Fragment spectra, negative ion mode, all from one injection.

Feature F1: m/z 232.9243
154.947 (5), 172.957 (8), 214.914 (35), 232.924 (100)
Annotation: Reads as inorganic or metal-containing ion. Retention time: 831 s. Collision energy 30.

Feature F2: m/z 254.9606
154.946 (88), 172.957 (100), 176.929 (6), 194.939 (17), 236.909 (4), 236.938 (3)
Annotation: Reads as inorganic or metal-containing ion. The spectrum may be mixed. Retention time: 833 s. Collision energy 30.

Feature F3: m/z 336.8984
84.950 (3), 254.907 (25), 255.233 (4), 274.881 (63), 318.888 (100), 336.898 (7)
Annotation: Reads as inorganic or metal-containing ion. Retention time: 829 s. Collision energy 30.

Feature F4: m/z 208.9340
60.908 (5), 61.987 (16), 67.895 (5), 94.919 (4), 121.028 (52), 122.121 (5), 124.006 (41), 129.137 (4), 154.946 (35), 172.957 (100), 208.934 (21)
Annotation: Reads as metal adduct ion. Retention time: 835 s. Collision energy 30.

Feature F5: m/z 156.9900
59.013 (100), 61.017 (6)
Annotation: Precursor loses H3PO4 to 59.013. No formula scored well. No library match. The spectrum may be mixed. Retention time: 836 s. Collision energy 30.

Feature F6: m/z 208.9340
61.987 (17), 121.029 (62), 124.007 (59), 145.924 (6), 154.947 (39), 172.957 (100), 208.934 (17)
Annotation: Reads as metal adduct ion. Retention time: 831 s. Collision energy 30.

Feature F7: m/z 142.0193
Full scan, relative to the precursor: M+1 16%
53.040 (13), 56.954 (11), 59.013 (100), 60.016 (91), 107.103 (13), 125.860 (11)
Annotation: No formula scored well. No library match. Retention time: 837 s. Collision energy 30.

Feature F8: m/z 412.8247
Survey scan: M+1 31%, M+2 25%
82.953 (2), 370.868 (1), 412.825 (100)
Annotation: Reads as inorganic or metal-containing ion. A better scan would help confirm this. Retention time: 832 s. Collision energy 30.

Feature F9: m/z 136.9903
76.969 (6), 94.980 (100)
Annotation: Best ion formula, uncertain: C3H5O4S-. A better scan would help confirm this. Retention time: 833 s. Collision energy 30.
Peaks: 94.980 CH3O3S-; 76.969 CHO2S-

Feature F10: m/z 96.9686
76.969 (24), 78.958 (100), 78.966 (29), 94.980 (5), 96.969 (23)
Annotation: Reads as inorganic or metal-containing ion. The spectrum may be mixed. Retention time: 837 s. Collision energy 30.

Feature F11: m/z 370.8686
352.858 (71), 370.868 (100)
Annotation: Reads as inorganic or metal-containing ion. Retention time: 830 s. Collision energy 30.

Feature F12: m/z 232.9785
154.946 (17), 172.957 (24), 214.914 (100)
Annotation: Reads as inorganic or metal-containing ion. The spectrum may be mixed. Retention time: 834 s. Collision energy 30.

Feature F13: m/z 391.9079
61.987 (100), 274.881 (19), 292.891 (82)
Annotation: Reads as inorganic or metal-containing ion. Retention time: 832 s. Collision energy 30.

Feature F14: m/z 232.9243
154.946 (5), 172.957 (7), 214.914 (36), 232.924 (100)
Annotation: Reads as inorganic or metal-containing ion. Retention time: 835 s. Collision energy 30.

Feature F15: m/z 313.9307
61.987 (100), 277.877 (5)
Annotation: Reads as inorganic or metal-containing ion. Retention time: 831 s. Collision energy 30.

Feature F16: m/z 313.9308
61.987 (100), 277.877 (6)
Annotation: Reads as inorganic or metal-containing ion. Retention time: 835 s. Collision energy 30.

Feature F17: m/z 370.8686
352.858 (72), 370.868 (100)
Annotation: Reads as inorganic or metal-containing ion. Retention time: 838 s. Collision energy 30.

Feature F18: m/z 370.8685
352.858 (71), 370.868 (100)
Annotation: Reads as inorganic or metal-containing ion. Retention time: 834 s. Collision energy 30.

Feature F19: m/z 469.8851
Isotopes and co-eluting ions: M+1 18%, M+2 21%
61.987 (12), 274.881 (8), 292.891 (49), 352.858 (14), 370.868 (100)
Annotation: Reads as inorganic or metal-containing ion. Retention time: 833 s. Collision energy 30.

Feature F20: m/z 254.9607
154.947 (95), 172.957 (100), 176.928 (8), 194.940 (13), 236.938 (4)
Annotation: Reads as inorganic or metal-containing ion. The spectrum may be mixed. Retention time: 837 s. Collision energy 30.

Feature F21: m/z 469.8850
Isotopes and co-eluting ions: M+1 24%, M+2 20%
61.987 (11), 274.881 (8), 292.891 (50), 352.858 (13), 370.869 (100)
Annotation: Reads as inorganic or metal-containing ion. Retention time: 837 s. Collision energy 30.

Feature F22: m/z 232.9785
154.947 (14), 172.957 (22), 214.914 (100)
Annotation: Reads as inorganic or metal-containing ion. The spectrum may be mixed. Retention time: 830 s. Collision energy 30.

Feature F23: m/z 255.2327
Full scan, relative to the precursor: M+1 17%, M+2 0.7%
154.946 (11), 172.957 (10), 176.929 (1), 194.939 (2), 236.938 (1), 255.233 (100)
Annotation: Best ion formula, uncertain: C16H31O2-. Retention time: 831 s. Collision energy 30.

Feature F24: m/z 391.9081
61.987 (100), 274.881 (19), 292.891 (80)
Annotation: Reads as inorganic or metal-containing ion. Retention time: 835 s. Collision energy 30.

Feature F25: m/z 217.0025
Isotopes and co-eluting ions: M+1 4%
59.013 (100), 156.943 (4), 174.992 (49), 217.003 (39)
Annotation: Precursor loses C2H2O to 174.992. Tentative formulas, best first: C4H11O6P2- (score 0.76, explains 77%); C5H5N4O4S- (score 0.11, explains 76%). The first would be C4H12O6P2 as [M-H]-. Assuming C4H11O6P2-: assigned ions: 174.992 C2H9O5P2-, 59.013 C2H3O2-. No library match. Retention time: 833 s. Collision energy 30.

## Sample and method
Species: Mus musculus
Acquired on: Thermo Q Exactive HF-X Orbitrap
This injection: treatment: fed (control); extract: acetonitrile/methanol/water 4/4/2; method: HILIC negative mode; material: Liver; genotype: wild type; chromatography: HILIC; Merck ZIC-HILIC (2.1x100 mm, 3.5 μm)
Title: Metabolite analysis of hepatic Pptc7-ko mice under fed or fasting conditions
